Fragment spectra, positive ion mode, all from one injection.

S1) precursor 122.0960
1) 41.0379 ... 0.219 C3H5+
2) 41.0696 ... 0.010
3) 55.0540 ... 0.149 C4H7+
4) 65.0377 ... 0.102 C5H5+
5) 68.0486 ... 0.191 C4H6N+
6) 79.0536 ... 0.168 C6H7+
7) 79.0630 ... 0.073
8) 79.0797 ... 0.020
9) 107.0728 ... 0.127 C7H9N+•
10) 107.1005 ... 0.025
11) 122.0960 ... 1.000 C8H12N+ (precursor)
Interpretation: [M+H]+ of C8H11N; best candidate, uncertain: 2,4,6-Trimethylpyridine, Cc1cc(C)nc(C)c1. Likely class: Pyridines and derivatives. Retention 16.5 min.
Possible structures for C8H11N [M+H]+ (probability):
2,4,6-Trimethylpyridine, Cc1cc(C)nc(C)c1 (0.59)
something else (0.41)

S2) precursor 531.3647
1) 67.0534 ... 0.798 C5H7+
2) 95.0843 ... 1.000 C7H11+
3) 95.1065 ... 0.118
4) 226.8342 ... 0.223
5) 229.1500 ... 0.182
6) 337.7705 ... 0.576
Interpretation: Ion formula probably C30H52NaO6+. Retention 16.1 min.

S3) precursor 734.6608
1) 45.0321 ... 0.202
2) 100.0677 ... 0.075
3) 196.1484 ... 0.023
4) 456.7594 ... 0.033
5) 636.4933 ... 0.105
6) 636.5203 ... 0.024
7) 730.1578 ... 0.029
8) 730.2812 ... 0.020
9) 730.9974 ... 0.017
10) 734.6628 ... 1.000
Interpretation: The ion is C44H89NNaO5+. This ion alone may not settle the call. Retention 16.7 min.

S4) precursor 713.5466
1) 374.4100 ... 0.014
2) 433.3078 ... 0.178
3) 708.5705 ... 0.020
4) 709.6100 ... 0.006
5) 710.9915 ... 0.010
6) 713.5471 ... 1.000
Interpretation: Ranked ion formulas (unconfirmed): C41H78O7P+, score 0.16. Retention 17.0 min.

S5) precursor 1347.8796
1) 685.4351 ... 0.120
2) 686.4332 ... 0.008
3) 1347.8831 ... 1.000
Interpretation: The ion is C84H126NaO8P2+. This ion alone may not settle the call. Retention 16.2 min.

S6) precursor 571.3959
1) 60.0626 ... 0.070
2) 69.0333 ... 0.463 C4H5O+
3) 69.0537 ... 0.031
4) 81.0694 ... 0.075 C6H9+
5) 93.0703 ... 0.461 C7H9+
6) 97.1004 ... 0.441 C7H13+
7) 105.0695 ... 0.463 C8H9+
8) 109.1011 ... 0.412 C8H13+
9) 109.1450 ... 0.025
10) 111.0791 ... 0.073 C7H11O+
11) 177.1273 ... 0.120 C12H17O+
12) 235.1280 ... 1.000
13) 235.1885 ... 0.038
14) 291.1563 ... 0.107
15) 291.1740 ... 0.021
16) 423.1983 ... 0.492
17) 471.9850 ... 0.098
18) 571.3921 ... 0.669 C33H56NaO6+ (precursor)
Interpretation: The ion is C33H56NaO6+. Likely class: Glycerolipids. This scan alone may not settle the call. Retention 16.1 min.

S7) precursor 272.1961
1) 44.0492 ... 0.336 C2H6N+
2) 45.0323 ... 0.387
3) 45.0553 ... 0.027
4) 58.0636 ... 0.247
5) 70.0644 ... 0.064 C4H8N+
6) 74.0593 ... 0.266 C3H8NO+
7) 88.0753 ... 1.000 C4H10NO+
8) 94.0627 ... 0.055
9) 110.0953 ... 0.052 C7H12N+
Interpretation: Ion formula probably C13H26N3O3+. This scan alone may not settle the call. Retention 16.6 min.

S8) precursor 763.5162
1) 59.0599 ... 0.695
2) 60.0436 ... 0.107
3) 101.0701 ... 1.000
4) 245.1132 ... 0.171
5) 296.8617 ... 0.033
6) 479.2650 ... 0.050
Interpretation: Small ions: 101.0701 C4H9N2O+, 60.0436 C2H6NO+, 59.0599 C2H7N2+. Retention 16.7 min.

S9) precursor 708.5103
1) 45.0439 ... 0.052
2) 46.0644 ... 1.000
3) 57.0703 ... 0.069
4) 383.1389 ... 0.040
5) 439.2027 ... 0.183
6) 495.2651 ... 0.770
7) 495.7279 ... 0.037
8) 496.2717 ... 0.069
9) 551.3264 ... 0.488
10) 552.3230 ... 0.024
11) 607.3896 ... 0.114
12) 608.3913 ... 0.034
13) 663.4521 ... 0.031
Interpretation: Small ions: 57.0703 C4H9+, 46.0644 C2H8N+. Retention 16.2 min.

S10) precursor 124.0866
1) 42.0328 ... 1.000 C2H4N+
2) 54.4073 ... 0.101
3) 57.6526 ... 0.129
4) 66.3252 ... 0.123
Interpretation: Ion C6H10N3+, likely [M+H]+ of C6H9N3; structure open. This scan alone may not settle the call. Retention 17.2 min.
Possible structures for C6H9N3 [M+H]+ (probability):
2-amino-4,6-dimethylpyrimidine, Cc1cc(C)nc(N)n1 (0.29)
2,5-dimethylpyrimidin-4-amine, Cc1ncc(C)c(N)n1 (0.13)
something else (0.58)

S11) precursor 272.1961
1) 88.0743 ... 0.109 C4H10NO+
2) 88.0913 ... 0.015
3) 128.1063 ... 0.217 C7H14NO+
4) 128.1296 ... 0.034
5) 128.1472 ... 0.006
6) 185.1264 ... 0.206
7) 231.1712 ... 0.041 C11H23N2O3+
8) 272.1971 ... 1.000 C13H26N3O3+ (precursor)
Interpretation: Ion formula probably C13H26N3O3+. This scan alone may not settle the call. Retention 17.0 min.

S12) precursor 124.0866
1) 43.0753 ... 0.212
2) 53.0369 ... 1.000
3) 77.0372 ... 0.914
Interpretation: The ion is C6H10N3+. This scan alone may not settle the call. Some main peaks are unassigned, so the spectrum may be mixed. Retention 16.8 min.

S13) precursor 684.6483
1) 60.0434 ... 0.161 C2H6NO+
2) 61.0415 ... 0.040
3) 264.2685 ... 0.171 C18H34N+
4) 282.2773 ... 0.176 C18H36NO+
5) 300.2893 ... 0.153 C18H38NO2+
6) 426.3955 ... 0.063 C26H52NO3+
7) 429.2685 ... 0.030
8) 429.4551 ... 0.047
9) 456.3982 ... 0.043
10) 548.4164 ... 0.033
11) 618.5669 ... 0.043
12) 639.5756 ... 0.058
13) 648.6323 ... 0.171
14) 666.6415 ... 1.000 C42H84NO4+
15) 667.5071 ... 0.032
16) 667.6418 ... 0.040
17) 667.6810 ... 0.043
18) 684.6500 ... 0.767 C42H86NO5+ (precursor)
Interpretation: Tentatively the lipid Cer 42:0;O4 (C42H85NO5, [M+H]+). Retention 16.4 min.

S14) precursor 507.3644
1) 57.0689 ... 0.214 C4H9+
2) 95.0841 ... 0.605
3) 95.1312 ... 0.022
4) 109.1006 ... 0.386 C8H13+
5) 134.8892 ... 0.037
6) 155.1043 ... 0.241 C7H16NaO2+
7) 195.0992 ... 1.000 C9H16NaO3+
8) 448.3633 ... 0.194
Interpretation: Ion formula probably C28H52NaO6+. Retention 16.4 min.

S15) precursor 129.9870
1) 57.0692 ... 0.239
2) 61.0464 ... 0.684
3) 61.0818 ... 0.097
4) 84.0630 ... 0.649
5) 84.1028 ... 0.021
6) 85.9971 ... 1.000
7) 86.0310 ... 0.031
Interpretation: Losses from the precursor: CO2 to 85.9971. Retention 17.2 min.

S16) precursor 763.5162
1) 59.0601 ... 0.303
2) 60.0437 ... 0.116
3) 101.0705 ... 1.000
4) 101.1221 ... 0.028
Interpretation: Small ions: 101.0705 C4H9N2O+, 60.0437 C2H6NO+, 59.0601 C2H7N2+. Retention 16.2 min.

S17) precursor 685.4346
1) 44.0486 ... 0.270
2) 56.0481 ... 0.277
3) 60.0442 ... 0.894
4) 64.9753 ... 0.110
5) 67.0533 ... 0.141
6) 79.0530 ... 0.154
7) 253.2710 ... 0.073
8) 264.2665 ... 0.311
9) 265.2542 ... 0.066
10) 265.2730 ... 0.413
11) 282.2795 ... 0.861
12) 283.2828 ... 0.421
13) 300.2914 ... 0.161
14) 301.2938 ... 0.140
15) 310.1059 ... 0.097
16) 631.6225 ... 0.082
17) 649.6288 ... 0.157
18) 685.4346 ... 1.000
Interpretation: The ion is C42H63NaO4P+. This ion alone may not settle the call. Some main peaks are unassigned, so the spectrum may be mixed. Retention 16.4 min.

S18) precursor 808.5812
1) 59.0604 ... 0.058
2) 67.0546 ... 0.060 C5H7+
3) 86.0963 ... 0.527 C5H12N+
4) 95.0847 ... 0.083 C7H11+
5) 146.9817 ... 1.000 C2H5NaO4P+
6) 148.0346 ... 0.040
7) 149.1312 ... 0.047 C11H17+
8) 247.2383 ... 0.033
9) 265.2494 ... 0.027
10) 385.3687 ... 0.021
11) 443.5237 ... 0.020
12) 603.5328 ... 0.323
13) 604.5363 ... 0.027
14) 625.5124 ... 0.357
15) 625.6624 ... 0.039
16) 626.0576 ... 0.029
17) 749.5106 ... 0.160 C41H75NaO8P+
Interpretation: Ion formula probably C44H84NNaO8P+. Likely class: Glycerophospholipids. Retention 15.6 min.

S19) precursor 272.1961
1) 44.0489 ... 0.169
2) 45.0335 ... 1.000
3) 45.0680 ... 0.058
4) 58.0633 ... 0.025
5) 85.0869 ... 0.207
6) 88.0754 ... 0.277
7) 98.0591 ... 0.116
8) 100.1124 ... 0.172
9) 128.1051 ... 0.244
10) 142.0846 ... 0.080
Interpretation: Small ions: 100.1124 C6H14N+, 88.0754 C4H10NO+, 45.0335 C2H5O+, 44.0489 C2H6N+. Ranked ion formulas (unconfirmed): C13H26N3O3+, score 0.50. Retention 17.4 min.

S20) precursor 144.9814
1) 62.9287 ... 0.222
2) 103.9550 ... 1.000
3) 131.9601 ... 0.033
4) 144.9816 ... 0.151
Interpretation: Likely inorganic or metal-containing ion. Retention 17.4 min.

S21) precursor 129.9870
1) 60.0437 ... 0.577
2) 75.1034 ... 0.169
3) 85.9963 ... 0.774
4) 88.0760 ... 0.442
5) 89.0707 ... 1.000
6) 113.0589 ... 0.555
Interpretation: Losses from the precursor: CO2 to 85.9963. Retention 15.9 min.

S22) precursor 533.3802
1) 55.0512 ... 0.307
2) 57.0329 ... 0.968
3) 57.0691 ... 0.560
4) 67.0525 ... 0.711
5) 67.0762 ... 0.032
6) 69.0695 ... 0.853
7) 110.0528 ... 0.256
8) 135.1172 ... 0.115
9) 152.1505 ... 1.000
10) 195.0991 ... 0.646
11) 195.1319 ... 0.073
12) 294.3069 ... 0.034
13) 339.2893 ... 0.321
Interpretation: Small ions: 135.1172 C10H15+, 69.0695 C5H9+, 57.0691 C4H9+, 57.0329 C3H5O+. Retention 16.5 min.

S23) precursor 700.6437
1) 79.0534 ... 0.064 C6H7+
2) 265.2495 ... 0.048
3) 282.2769 ... 0.141 C18H36NO+
4) 329.3188 ... 0.126 C24H41+
5) 659.4210 ... 0.040
6) 664.6262 ... 0.141 C42H82NO4+
7) 666.2138 ... 0.028
8) 679.7136 ... 0.026
9) 682.6368 ... 1.000 C42H84NO5+
10) 682.9968 ... 0.028
11) 683.0605 ... 0.044
12) 683.2225 ... 0.024
13) 700.6454 ... 0.602 C42H86NO6+ (precursor)
Interpretation: Tentatively the lipid Cer 42:0;O5 (C42H85NO6, [M+H]+). Retention 16.1 min.

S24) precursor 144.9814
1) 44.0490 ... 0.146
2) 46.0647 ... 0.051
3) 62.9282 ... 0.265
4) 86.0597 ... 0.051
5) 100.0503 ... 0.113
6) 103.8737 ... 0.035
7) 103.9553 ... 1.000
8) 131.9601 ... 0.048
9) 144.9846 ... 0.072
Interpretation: Likely inorganic or metal-containing ion. This scan alone may not settle the call. Retention 15.9 min.

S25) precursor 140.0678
1) 96.0770 ... 0.476 C4H11NNa+
2) 96.1045 ... 0.022
3) 98.0590 ... 0.209 C5H8NO+
4) 98.0825 ... 0.015
5) 99.0798 ... 0.326
6) 99.1150 ... 0.026
7) 140.0674 ... 1.000 C5H11NNaO2+ (precursor)
Interpretation: Ion formula probably C5H11NNaO2+. Retention 15.6 min.
Possible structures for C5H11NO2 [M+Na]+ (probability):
tert-butyl carbamate, CC(C)(C)OC(N)=O (0.12)
something else (0.88)

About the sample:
Sample origin: Aspergillus section Flavi
Acquired on: Agilent Quadrupole Time-of-Flight LC/MS
Material: agar culture plugs
Extract: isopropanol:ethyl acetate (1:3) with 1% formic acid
Time: 7 days
Medium: Czapek yeast agar (CYA)
Data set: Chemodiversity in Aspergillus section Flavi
